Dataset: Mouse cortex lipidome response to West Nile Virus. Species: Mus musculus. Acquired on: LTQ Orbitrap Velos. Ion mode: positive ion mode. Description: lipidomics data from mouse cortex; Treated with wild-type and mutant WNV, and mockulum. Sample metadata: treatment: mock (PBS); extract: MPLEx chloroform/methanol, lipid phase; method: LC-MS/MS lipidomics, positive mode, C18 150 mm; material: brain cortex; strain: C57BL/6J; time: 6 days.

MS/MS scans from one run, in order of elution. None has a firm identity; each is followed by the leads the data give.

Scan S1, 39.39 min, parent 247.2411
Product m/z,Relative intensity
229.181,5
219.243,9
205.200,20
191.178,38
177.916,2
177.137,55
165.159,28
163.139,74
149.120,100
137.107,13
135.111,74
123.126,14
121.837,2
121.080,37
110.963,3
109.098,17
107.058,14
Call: Composition C18H31+; not identified further. This scan alone may not settle the call. Some main peaks are unassigned, so the spectrum may be mixed.

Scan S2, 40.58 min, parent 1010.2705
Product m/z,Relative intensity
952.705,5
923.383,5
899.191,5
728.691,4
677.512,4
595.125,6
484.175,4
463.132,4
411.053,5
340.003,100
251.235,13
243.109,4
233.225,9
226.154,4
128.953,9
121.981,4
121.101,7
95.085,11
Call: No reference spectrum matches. No confident formula. Low-mass fragments fit 121.101 C9H13+, 95.085 C7H11+.

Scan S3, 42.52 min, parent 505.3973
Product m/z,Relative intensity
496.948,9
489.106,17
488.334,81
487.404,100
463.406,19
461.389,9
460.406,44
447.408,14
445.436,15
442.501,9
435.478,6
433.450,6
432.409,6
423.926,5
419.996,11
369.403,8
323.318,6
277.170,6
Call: Best ion formula, uncertain: C30H53N2O4+. This scan alone may not settle the call.

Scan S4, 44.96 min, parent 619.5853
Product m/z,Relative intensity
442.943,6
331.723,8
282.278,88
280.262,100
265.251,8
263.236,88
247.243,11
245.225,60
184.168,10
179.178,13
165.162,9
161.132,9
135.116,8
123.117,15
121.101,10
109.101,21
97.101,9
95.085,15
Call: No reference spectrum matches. No confident formula. Low-mass fragments fit 161.132 C12H17+, 135.116 C10H15+, 123.117 C9H15+, 121.101 C9H13+, 109.101 C8H13+, 97.101 C7H13+, 95.085 C7H11+.

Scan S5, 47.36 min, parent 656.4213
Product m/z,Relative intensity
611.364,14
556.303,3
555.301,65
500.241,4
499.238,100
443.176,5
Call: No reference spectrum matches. Candidate ion formulas, none certain: C31H62NO13+ 0.12. Neutral losses: C2H7N to 611.364.

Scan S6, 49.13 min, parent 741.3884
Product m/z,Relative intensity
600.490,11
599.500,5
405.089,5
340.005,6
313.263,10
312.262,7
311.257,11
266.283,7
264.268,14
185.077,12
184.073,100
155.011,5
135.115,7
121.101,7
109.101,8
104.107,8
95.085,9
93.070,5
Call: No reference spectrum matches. No confident formula. Low-mass fragments fit 121.101 C9H13+, 109.101 C8H13+, 104.107 C5H14NO+, 95.085 C7H11+, 93.070 C7H9+.

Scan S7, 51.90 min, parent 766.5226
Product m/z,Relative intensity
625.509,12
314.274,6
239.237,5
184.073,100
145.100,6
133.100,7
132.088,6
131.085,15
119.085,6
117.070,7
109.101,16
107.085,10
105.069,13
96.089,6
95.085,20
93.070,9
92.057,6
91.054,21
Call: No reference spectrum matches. No confident formula. Low-mass fragments fit 145.100 C11H13+, 133.100 C10H13+, 131.085 C10H11+, 119.085 C9H11+, 117.070 C9H9+, 109.101 C8H13+, 107.085 C8H11+, 105.069 C8H9+, 95.085 C7H11+, 93.070 C7H9+, 91.054 C7H7+. Often a marker: 91.054 (benzyl or tropylium); isomers are possible.

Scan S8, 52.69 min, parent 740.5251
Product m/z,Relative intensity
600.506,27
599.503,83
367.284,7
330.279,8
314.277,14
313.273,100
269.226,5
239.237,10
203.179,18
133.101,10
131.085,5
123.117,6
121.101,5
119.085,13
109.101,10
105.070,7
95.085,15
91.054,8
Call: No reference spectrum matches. No confident formula. Low-mass fragments fit 133.101 C10H13+, 131.085 C10H11+, 123.117 C9H15+, 121.101 C9H13+, 119.085 C9H11+, 109.101 C8H13+, 105.070 C8H9+, 95.085 C7H11+, 91.054 C7H7+.

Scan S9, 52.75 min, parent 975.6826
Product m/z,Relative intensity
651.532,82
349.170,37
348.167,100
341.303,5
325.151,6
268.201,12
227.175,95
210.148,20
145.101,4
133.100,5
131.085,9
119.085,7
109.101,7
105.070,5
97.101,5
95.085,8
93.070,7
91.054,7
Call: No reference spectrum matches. No confident formula. Low-mass fragments fit 131.085 C10H11+, 119.085 C9H11+, 109.101 C8H13+, 95.085 C7H11+, 93.070 C7H9+, 91.054 C7H7+.

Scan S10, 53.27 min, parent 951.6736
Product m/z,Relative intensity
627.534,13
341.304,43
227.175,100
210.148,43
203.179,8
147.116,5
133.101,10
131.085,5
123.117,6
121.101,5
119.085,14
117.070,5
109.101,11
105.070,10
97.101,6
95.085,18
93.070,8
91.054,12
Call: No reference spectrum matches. No confident formula. Low-mass fragments fit 133.101 C10H13+, 131.085 C10H11+, 123.117 C9H15+, 119.085 C9H11+, 109.101 C8H13+, 105.070 C8H9+, 97.101 C7H13+, 95.085 C7H11+, 93.070 C7H9+, 91.054 C7H7+.

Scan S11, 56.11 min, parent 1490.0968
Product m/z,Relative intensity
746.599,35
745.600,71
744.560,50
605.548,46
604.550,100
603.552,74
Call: Best ion formula, uncertain: C83H159O17P2+. Some main peaks are unassigned, so the spectrum may be mixed.

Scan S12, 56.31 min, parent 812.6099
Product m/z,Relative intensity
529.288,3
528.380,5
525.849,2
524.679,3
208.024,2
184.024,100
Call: Tentatively the lipid PC 36:0 (C44H88NO8P, [M+Na]+).
Fragment ions: 184.024 C7H6NO5+

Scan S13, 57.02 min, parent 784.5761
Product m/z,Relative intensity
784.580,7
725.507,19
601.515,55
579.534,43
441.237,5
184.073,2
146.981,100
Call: Best ion formula, uncertain: C42H84NNaO8P+. Class: Glycerophospholipids.
Fragment ions: 784.580 precursor | 725.507 C39H75NaO8P+ loss of C3H9N | 579.534 C37H71O4+ | 441.237 C21H39NaO6P+ | 146.981 C2H5NaO4P+

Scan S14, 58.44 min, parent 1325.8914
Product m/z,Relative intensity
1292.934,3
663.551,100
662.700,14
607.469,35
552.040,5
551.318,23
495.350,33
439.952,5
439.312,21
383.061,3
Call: Composition C84H127O8P2+; not identified further. Another ion of the same compound would help confirm this. Some main peaks are unassigned, so the spectrum may be mixed.

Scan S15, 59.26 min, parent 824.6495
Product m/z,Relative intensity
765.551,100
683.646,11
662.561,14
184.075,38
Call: Best ion formula, uncertain: C48H91NO7P+.

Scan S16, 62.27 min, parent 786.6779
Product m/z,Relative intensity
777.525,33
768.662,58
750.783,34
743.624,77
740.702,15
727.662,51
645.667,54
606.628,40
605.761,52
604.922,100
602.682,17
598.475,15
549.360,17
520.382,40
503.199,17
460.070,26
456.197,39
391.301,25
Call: Best ion formula, uncertain: C46H92NO8+.

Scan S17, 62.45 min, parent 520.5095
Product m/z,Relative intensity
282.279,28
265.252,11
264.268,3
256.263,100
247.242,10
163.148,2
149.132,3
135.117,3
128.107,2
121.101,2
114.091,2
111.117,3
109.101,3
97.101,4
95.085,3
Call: Tentatively N-hexadecanoyloctadec-9-enamide, CCCCCCCCC=CCCCCCCCC(=O)NC(=O)CCCCCCCCCCCCCCC or a related isomer (C34H65NO2, [M+H]+). Class: Fatty Acyls.
Fragment ions: 282.279 C18H36NO+ | 265.252 C18H33O+ | 256.263 C16H34NO+ | 247.242 C18H31+
Candidates for C34H65NO2 [M+H]+, with the chance of each: N-hexadecanoyloctadec-9-enamide, CCCCCCCCC=CCCCCCCCC(=O)NC(=O)CCCCCCCCCCCCCCC, p=61% | not listed, p=39%

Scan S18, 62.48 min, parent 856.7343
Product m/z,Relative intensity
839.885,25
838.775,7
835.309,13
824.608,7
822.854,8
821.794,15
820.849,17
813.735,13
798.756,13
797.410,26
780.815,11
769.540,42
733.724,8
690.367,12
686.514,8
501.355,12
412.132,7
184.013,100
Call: Best ion formula, uncertain: C54H98NO6+.

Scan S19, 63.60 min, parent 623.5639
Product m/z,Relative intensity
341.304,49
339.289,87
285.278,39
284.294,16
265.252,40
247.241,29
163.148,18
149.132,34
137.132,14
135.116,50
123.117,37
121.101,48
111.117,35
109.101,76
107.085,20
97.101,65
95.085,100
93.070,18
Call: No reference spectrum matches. No confident formula. Low-mass fragments fit 163.148 C12H19+, 149.132 C11H17+, 137.132 C10H17+, 135.116 C10H15+, 123.117 C9H15+, 121.101 C9H13+, 111.117 C8H15+, 109.101 C8H13+, 107.085 C8H11+, 97.101 C7H13+, 95.085 C7H11+, 93.070 C7H9+.

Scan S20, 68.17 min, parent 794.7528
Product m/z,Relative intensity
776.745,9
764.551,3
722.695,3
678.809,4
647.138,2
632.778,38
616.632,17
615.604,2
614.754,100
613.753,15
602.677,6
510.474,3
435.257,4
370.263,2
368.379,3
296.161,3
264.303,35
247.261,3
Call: Best ion formula, uncertain: C50H100NO5+. This scan alone may not settle the call.

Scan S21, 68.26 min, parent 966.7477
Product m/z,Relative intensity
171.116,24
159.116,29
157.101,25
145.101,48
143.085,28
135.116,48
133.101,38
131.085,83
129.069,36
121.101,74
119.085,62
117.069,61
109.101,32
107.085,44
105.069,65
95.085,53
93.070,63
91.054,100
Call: Best ion formula, uncertain: C63H100NO6+.
Fragment ions: 171.116 C13H15+ | 159.116 C12H15+ | 157.101 C12H13+ | 145.101 C11H13+ | 143.085 C11H11+ | 135.116 C10H15+ | 133.101 C10H13+ | 131.085 C10H11+ | 129.069 C10H9+ | 121.101 C9H13+ | 119.085 C9H11+ | 117.069 C9H9+ | 109.101 C8H13+ | 107.085 C8H11+ | 105.069 C8H9+ | 95.085 C7H11+ | 93.070 C7H9+ | 91.054 C7H7+

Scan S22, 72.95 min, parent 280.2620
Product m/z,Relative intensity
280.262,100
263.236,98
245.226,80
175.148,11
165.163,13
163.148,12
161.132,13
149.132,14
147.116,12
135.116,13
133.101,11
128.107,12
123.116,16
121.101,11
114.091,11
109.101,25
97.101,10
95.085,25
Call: Probably FA 18:2 amide, C18H33NO, as [M+H]+.
Fragment ions: 280.262 precursor | 263.236 C18H31O+ loss of NH3 | 245.226 C18H29+ loss of H2O + NH3 | 165.163 C12H21+ | 163.148 C12H19+ | 149.132 C11H17+ | 147.116 C11H15+ | 135.116 C10H15+ | 133.101 C10H13+ | 128.107 C7H14NO+ | 123.116 C9H15+ | 121.101 C9H13+ | 114.091 C6H12NO+ | 109.101 C8H13+ | 97.101 C7H13+ | 95.085 C7H11+
